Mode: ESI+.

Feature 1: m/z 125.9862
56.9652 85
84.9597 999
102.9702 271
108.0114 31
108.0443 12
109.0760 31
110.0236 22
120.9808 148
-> Probably not a sample metabolite as such: calcium adduct ion, CaC3H4NO2+. Confidence 0.65. Elutes at 0.4 min.

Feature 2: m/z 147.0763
56.0499 21
58.9954 25
60.0812 35
72.0810 26
74.0238 72 C2H4NO2+ (loss of C3H7NO)
76.0217 13
84.0445 999 C4H6NO+ (loss of CH5NO2)
84.0808 427
85.0107 36
85.0477 22
86.0600 19
86.9899 27
87.0441 92 C4H7O2+ (loss of CH4N2O)
100.1120 40
101.0709 64 C4H9N2O+ (loss of CH2O2)
102.0371 31
102.0549 65 C4H8NO2+ (loss of CH3NO)
102.0913 12
105.0004 19
119.0492 12
130.0498 800 C5H8NO3+ (loss of NH3)
130.0862 162
131.0160 32
131.0533 21
147.0763 49 C5H11N2O3+ (precursor)
-> Likely Glutamine, NC(=O)CCC(N)C(=O)O (C5H10N2O3, [M+H]+). Class: Carboxylic acids and derivatives. Confidence 0.89. Elutes at 0.3 min.
Ranked candidates for C5H10N2O3 [M+H]+: 0.89 Glutamine, NC(=O)CCC(N)C(=O)O | 0.11 not listed

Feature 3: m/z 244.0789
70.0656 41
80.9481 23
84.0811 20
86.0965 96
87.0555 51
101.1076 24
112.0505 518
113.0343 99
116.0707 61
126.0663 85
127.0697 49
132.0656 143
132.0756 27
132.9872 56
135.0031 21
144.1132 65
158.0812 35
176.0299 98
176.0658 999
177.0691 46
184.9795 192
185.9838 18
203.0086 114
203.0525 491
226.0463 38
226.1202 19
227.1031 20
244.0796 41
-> Ion formula C8H15NNaO6+; adduct and structure open. This scan alone may not settle the call. Elutes at 0.3 min.

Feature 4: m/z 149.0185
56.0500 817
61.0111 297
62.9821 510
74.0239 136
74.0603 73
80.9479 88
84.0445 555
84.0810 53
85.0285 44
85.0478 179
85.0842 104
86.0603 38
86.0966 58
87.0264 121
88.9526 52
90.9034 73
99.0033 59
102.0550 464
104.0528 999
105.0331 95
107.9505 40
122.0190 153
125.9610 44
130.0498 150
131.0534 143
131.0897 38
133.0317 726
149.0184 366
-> Fragments with one fitting formula: 74.0239 C2H4NO2+. Elutes at 0.4 min.

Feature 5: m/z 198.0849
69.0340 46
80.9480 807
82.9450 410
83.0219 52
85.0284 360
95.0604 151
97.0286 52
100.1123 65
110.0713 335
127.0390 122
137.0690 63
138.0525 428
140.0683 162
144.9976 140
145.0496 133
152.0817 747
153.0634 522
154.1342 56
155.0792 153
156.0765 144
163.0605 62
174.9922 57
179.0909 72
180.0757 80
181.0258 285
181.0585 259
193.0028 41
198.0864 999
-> Precursor loses NH3 to 181.0585, HNCO to 155.0792, CH3NO to 153.0634. Fragments with one fitting formula: 156.0765 C6H10N3O2+, 85.0284 C4H5O2+, 69.0340 C4H5O+. Elutes at 0.3 min.

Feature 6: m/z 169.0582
95.0600 22
96.0683 20
109.0760 56
119.0301 43
124.0369 55 C4H7NNaO2+ (loss of CH3NO)
124.0869 215
126.0299 15
126.1025 12
128.0190 34
137.0403 19
141.0405 11
146.0295 12
147.0248 87
150.0549 94
151.0478 999 C5H8N2NaO2+ (loss of H2O)
152.0318 402 C5H7NNaO3+ (loss of NH3)
152.0686 14
153.0355 14
165.0360 21
169.0582 120 C5H10N2NaO3+ (precursor)
-> Likely Glutamine, NC(=O)CCC(N)C(=O)O (C5H10N2O3, [M+Na]+). Class: Carboxylic acids and derivatives. Confidence 0.82. Elutes at 0.3 min.
Ranked candidates for C5H10N2O3 [M+Na]+: 0.82 Glutamine, NC(=O)CCC(N)C(=O)O | 0.18 not listed

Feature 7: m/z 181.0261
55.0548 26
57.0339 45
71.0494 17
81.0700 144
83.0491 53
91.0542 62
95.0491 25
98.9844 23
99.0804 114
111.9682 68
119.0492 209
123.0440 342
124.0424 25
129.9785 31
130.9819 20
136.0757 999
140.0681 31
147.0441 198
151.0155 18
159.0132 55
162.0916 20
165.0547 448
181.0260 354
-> Best ion formula, uncertain: C7H10KO3+. Another ion of the same compound would help confirm this. Much of the strong signal is not assigned to this ion. Elutes at 0.4 min.

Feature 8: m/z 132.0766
61.0110 44
69.0701 31
70.0654 29
85.0284 11
86.0601 46
86.0965 438
87.0263 78
87.0553 35
87.0999 11
90.0549 999 C3H8NO2+ (loss of CH2N2)
91.0581 16
114.0662 20
115.0501 20
116.0706 14
132.0767 577 C4H10N3O2+ (precursor)
-> Likely Creatine, CN(CC(=O)O)C(=N)N (C4H9N3O2, [M+H]+). Class: Carboxylic acids and derivatives. Confidence 0.89. Elutes at 0.3 min.
Ranked candidates for C4H9N3O2 [M+H]+: 0.89 Creatine, CN(CC(=O)O)C(=N)N | 0.11 not listed

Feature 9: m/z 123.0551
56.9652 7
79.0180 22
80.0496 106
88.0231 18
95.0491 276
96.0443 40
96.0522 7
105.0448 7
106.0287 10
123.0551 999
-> Ion formula C6H7N2O+; adduct and structure open. Elutes at 0.3 min.

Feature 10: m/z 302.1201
80.9479 19
114.0662 25
135.0026 45
140.0685 17
140.0810 19
143.0315 544 C4H8NaO4+
149.0187 27
151.0865 13
176.0316 18
176.0658 377
177.0700 13
182.0788 999 C7H13NNaO3+
183.0820 36
184.9797 20
202.0680 10
258.1310 31
266.0994 12
302.1204 220 C11H21NNaO7+ (precursor)
-> Likely CC(C)C(NC(C=O)C(O)C(O)C(O)CO)C(=O)O (C11H21NO7, [M+Na]+). This scan alone may not settle the call. Confidence 0.74. Elutes at 0.4 min.
Ranked candidates for C11H21NO7 [M+Na]+: 0.74 CC(C)C(NC(C=O)C(O)C(O)C(O)CO)C(=O)O | 0.26 not listed

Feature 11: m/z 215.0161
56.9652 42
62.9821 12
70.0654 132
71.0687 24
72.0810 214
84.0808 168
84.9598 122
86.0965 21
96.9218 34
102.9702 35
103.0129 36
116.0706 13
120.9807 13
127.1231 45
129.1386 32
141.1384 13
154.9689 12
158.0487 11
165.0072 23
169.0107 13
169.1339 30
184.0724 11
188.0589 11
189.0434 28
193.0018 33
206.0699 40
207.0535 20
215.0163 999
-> No confident match or formula. Elutes at 0.4 min.

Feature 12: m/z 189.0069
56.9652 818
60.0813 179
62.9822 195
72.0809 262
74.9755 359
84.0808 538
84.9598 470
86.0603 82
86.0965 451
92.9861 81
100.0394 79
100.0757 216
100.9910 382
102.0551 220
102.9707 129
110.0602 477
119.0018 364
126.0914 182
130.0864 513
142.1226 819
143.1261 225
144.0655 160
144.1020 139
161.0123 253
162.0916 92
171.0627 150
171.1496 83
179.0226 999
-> Probably not a sample metabolite as such: calcium adduct ion, CaC5H9O5+. Confidence 0.54. Elutes at 0.4 min.

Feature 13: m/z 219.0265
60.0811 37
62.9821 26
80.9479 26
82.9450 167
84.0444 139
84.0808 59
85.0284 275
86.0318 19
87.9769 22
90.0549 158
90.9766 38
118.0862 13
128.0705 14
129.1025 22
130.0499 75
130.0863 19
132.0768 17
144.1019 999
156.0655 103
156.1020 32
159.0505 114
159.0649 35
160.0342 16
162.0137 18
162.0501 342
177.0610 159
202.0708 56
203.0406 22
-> Best ion formula, uncertain: C6H12KO6+. Another ion of the same compound would help confirm this. Much of the strong signal is not assigned to this ion. Elutes at 0.3 min.

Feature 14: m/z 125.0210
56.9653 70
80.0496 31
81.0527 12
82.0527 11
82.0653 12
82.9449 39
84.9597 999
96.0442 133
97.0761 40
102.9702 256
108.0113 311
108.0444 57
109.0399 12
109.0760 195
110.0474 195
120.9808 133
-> Best ion formula, uncertain: C4H6NaO3+. May be an in-source fragment. Much of the strong signal is not assigned to this ion. Elutes at 0.3 min.

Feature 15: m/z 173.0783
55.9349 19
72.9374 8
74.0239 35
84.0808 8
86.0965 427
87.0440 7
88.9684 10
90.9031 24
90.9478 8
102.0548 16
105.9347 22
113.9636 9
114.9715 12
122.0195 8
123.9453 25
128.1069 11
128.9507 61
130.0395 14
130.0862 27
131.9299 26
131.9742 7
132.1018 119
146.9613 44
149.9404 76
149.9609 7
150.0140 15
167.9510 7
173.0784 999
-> Likely inorganic or metal-containing ion. This scan alone may not settle the call. Confidence 0.78. Elutes at 0.4 min.

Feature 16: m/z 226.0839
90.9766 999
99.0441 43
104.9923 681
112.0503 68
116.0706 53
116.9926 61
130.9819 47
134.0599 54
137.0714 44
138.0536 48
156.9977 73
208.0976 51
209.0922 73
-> Fragments with one fitting formula: 116.0706 C5H10NO2+, 112.0503 C4H6N3O+. Elutes at 0.4 min.

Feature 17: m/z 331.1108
62.9822 134
80.9480 296
82.9451 292
108.0807 149 C7H10N+
118.0862 463 C5H12NO2+
133.0317 110
135.0023 99
137.0597 156 C8H9O2+
143.0313 273 C4H8NaO4+
149.0687 237 C6H10N2NaO+
150.0593 223
150.9766 254
151.0478 97 C5H8N2NaO2+
152.0705 129 C8H10NO2+
162.0499 119
162.9980 131 C3H3N2O6+
193.0585 103 C7H10N2NaO3+
203.0521 238 C6H12NaO6+
204.0848 95 C6H15NNaO5+
211.0694 663 C7H12N2NaO4+
211.1053 999 C8H16N2NaO3+
211.9959 358
234.9816 197
260.0204 113
269.1107 60 C10H18N2NaO5+ (loss of CH2O3)
287.1216 291 C10H20N2NaO6+ (loss of CO2)
314.0840 115 C11H17NNaO8+ (loss of NH3)
331.1102 500 C11H20N2NaO8+ (precursor)
-> C11H20N2NaO8+; most likely C11H20N2O8 as [M+Na]+. No structure assigned. Class: Carboxylic acids and derivatives. Confidence 0.89. Elutes at 0.3 min.
Ranked candidates for C11H20N2O8 [M+Na]+: 0.14 NC(=O)CCC(NC(C=O)C(O)C(O)C(O)CO)C(=O)O (in silico) | 0.04 NC(CCC(=O)NC(C=O)C(O)C(O)C(O)CO)C(=O)O | 0.82 not listed

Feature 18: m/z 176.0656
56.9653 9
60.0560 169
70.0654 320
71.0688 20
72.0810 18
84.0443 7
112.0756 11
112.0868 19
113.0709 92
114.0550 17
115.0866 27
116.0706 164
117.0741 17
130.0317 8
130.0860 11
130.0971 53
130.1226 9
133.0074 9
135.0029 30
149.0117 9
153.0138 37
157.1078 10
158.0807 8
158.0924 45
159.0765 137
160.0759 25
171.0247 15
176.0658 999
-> Fragments with one fitting formula: 113.0709 C5H9N2O+. Elutes at 0.4 min.

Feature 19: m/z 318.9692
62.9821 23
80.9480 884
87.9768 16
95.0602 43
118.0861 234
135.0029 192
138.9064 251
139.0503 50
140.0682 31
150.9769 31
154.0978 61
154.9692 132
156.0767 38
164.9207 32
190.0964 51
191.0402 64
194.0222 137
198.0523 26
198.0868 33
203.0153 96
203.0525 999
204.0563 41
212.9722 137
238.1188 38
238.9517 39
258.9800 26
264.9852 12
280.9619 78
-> Precursor loses C6H12O6 to 138.9064. Fragments with one fitting formula: 118.0861 C5H12NO2+. Elutes at 0.3 min.
